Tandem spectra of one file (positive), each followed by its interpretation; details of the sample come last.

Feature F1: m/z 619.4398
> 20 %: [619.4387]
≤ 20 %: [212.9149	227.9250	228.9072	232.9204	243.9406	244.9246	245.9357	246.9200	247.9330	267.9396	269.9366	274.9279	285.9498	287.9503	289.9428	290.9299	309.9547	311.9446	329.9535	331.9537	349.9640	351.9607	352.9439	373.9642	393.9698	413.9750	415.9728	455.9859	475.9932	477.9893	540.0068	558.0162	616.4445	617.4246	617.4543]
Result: Composition C31H64NaO10+; not identified further. This ion alone may not settle the call. Observed at 6.6 min.

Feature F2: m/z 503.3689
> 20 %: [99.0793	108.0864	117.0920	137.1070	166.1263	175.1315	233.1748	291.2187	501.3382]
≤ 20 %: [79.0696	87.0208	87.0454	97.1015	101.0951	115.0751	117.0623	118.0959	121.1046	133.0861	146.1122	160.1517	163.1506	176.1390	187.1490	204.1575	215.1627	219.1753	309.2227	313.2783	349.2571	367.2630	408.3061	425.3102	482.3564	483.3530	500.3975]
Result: Fragments with one fitting formula: 137.1070 C8H13N2+, 133.0861 C6H13O3+, 115.0751 C6H11O2+, 97.1015 C7H13+. Observed at 6.6 min.

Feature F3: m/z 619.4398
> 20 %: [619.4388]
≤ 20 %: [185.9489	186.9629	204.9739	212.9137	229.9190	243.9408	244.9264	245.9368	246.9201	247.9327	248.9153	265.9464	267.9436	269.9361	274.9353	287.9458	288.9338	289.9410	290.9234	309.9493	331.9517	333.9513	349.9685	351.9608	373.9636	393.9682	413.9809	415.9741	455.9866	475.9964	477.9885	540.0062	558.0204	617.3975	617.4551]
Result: Composition C31H64NaO10+; not identified further. This ion alone may not settle the call. Observed at 6.6 min.

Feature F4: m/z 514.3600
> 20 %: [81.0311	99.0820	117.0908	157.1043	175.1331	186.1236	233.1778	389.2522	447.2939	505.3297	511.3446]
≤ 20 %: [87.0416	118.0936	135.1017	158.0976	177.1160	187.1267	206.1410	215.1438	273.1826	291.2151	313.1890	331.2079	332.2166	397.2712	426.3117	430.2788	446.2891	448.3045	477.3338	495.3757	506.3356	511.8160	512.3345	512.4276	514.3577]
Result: Fragments with one fitting formula: 135.1017 C6H15O3+, 117.0908 C6H13O2+. Observed at 6.6 min.

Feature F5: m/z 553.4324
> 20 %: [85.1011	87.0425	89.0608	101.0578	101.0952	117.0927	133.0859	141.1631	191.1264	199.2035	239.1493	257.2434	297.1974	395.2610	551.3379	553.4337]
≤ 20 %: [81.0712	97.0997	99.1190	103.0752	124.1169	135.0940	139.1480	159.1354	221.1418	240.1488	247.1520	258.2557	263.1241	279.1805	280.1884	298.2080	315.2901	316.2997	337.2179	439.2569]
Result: Best ion formula, uncertain: C29H61O9+. A better scan would help confirm this. Observed at 6.6 min.

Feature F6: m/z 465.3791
> 20 %: [85.1002 [C6H13+]	89.0606	99.1185	117.0905 [C6H13O2+]	133.0859	141.1639 [C10H21+]	151.0984	191.1253	199.2050 [C13H27O+]	209.1377 [C9H21O5+]	463.3062	465.3813 [C25H53O7+ (precursor)]]
≤ 20 %: [84.0883	86.1039	95.0865	101.0963 [C6H13O+]	103.0773	115.0739	139.1451	142.1679	147.1074	161.1293	175.0752	257.2512	267.1797 [C12H27O6+]	279.2294	283.1734	307.2081	315.2957	325.2238	399.3187	401.3026	431.3097	445.3279	449.3513	463.3502]
Result: Ion C25H53O7+, likely [M+H]+ of C25H52O7; structure open. A better scan would help confirm this. Observed at 6.7 min.
Possible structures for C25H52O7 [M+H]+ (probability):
- 31% CCCCCCCCCCCCCOCCOCCOCCOCCOCCOCCO
- 3% CCCCCCC(CCCCC)COCCOCCOCCOCCOCCOCCO
- 3% CCCCCCCC(CCCCC)OCCOCCOCCOCCOCCOCCO
- 63% none of these

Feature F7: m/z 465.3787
> 20 %: [85.1016 [C6H13+]	117.0897	133.0860	141.1642 [C10H21+]	151.0959 [C6H15O4+]	191.1289	199.2024	465.3784 [C25H53O7+ (precursor)]]
≤ 20 %: [86.1030	89.0590	98.1072	99.1156	101.0964 [C6H13O+]	131.0869	135.1037	139.1479 [C10H19+]	147.1140	189.1583	201.1231	249.1708	251.1505	257.2452	267.1905	307.2123 [C15H31O6+]	381.3145	399.3165	401.2899	404.2709	421.2895	431.3223	445.3356	445.3653	447.3049	447.3355	463.3012	463.3301]
Result: Ion C25H53O7+, likely [M+H]+ of C25H52O7; structure open. A better scan would help confirm this. Observed at 6.7 min.
Possible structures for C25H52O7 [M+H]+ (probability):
- 31% CCCCCCCCCCCCCOCCOCCOCCOCCOCCOCCO
- 3% CCCCCCC(CCCCC)COCCOCCOCCOCCOCCOCCO
- 3% CCCCCCCC(CCCCC)OCCOCCOCCOCCOCCOCCO
- 63% none of these

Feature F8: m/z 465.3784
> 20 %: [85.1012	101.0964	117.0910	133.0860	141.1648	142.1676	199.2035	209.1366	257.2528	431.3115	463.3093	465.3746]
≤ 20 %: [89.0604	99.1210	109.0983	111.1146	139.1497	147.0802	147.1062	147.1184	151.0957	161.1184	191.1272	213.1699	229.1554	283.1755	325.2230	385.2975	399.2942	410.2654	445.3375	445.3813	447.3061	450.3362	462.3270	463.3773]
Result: Best ion formula, uncertain: C25H53O7+. A better scan would help confirm this. Observed at 6.7 min.

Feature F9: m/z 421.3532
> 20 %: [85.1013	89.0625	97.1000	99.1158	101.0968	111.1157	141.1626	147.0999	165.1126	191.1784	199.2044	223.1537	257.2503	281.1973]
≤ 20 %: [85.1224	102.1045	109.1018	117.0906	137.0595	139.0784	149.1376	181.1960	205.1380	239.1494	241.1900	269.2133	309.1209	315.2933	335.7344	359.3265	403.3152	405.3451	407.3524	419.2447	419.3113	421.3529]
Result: Best ion formula, uncertain: C23H49O6+. A better scan would help confirm this. Observed at 6.7 min.

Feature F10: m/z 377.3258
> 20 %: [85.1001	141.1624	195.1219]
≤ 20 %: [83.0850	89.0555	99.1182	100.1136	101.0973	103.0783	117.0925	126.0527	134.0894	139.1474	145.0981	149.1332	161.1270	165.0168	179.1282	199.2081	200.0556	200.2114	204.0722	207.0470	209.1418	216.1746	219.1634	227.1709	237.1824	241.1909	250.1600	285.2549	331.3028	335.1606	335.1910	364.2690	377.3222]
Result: Composition C21H45O5+; not identified further. A better scan would help confirm this. Observed at 6.7 min.

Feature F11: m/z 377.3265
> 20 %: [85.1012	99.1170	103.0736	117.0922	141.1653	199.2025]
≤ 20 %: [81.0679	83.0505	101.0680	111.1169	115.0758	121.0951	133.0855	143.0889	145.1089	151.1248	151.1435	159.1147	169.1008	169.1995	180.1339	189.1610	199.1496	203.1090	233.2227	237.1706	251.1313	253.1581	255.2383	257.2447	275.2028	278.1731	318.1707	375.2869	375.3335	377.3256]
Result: Composition C21H45O5+; not identified further. A better scan would help confirm this. Observed at 6.7 min.

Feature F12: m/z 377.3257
> 20 %: [85.1015 [C6H13+]	99.1193	117.0916 [C6H13O2+]	141.1631 [C10H21+]]
≤ 20 %: [85.0627	89.0588	97.0954	103.0752 [C5H11O2+]	115.0742	117.0676	123.1327	125.1256	133.0849	140.9635	145.1046	147.1219	157.1005	158.1022	161.1142	163.0275	175.1341	179.1260	185.1315	195.1315	199.1503	199.2050 [C13H27O+]	227.2012	237.1719	253.1390	257.2412	311.0469	313.2061	330.2547	358.2737	375.2745	375.2996]
Result: Best ion formula, uncertain: C21H45O5+. Observed at 6.8 min.
Possible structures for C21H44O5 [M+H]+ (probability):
- 9% CCCC(C)C(C)(C)CCCOCC(COCC(COC)OCC)OC
- 6% CCCCCCCCCCCCOCC(O)COC(C)COC(C)CO
- 5% CC(C)(C)CCOCCOCCCCOCCOCCOCC(C)(C)C
- 5% 2-[2-[2-(2-nonoxypropoxy)propoxy]propoxy]propan-1-ol, CCCCCCCCCOC(C)COC(C)COC(C)COC(C)CO
- 3% CCCCCCOCC(O)COC(C)COC(C)COCCCCCC
- 72% none of these

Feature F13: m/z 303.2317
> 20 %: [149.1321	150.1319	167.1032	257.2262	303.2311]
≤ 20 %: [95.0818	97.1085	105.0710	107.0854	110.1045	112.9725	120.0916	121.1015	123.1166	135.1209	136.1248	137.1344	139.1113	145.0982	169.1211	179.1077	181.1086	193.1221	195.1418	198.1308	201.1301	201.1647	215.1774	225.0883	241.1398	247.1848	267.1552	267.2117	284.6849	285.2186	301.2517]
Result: Composition C20H31O2+; not identified further. Observed at 6.8 min.

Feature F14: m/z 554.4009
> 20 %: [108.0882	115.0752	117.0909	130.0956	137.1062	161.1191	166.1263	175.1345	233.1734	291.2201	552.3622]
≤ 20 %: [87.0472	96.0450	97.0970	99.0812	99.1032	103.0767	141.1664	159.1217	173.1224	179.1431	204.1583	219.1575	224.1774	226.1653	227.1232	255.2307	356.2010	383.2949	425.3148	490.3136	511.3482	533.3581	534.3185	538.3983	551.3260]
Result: Fragments with one fitting formula: 117.0909 C6H13O2+, 115.0752 C6H11O2+, 96.0450 C5H6NO+. Observed at 6.8 min.

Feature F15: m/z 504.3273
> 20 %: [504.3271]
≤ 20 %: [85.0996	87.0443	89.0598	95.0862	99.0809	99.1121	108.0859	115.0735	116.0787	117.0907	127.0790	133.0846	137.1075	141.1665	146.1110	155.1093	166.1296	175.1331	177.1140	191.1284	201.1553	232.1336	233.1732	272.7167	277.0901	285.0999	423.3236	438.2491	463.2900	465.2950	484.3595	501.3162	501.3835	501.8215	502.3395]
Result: Fragments with one fitting formula: 137.1075 C8H13N2+, 117.0907 C6H13O2+, 99.0809 C6H11O+, 95.0862 C7H11+, 89.0598 C4H9O2+, 87.0443 C4H7O2+. Observed at 6.8 min.
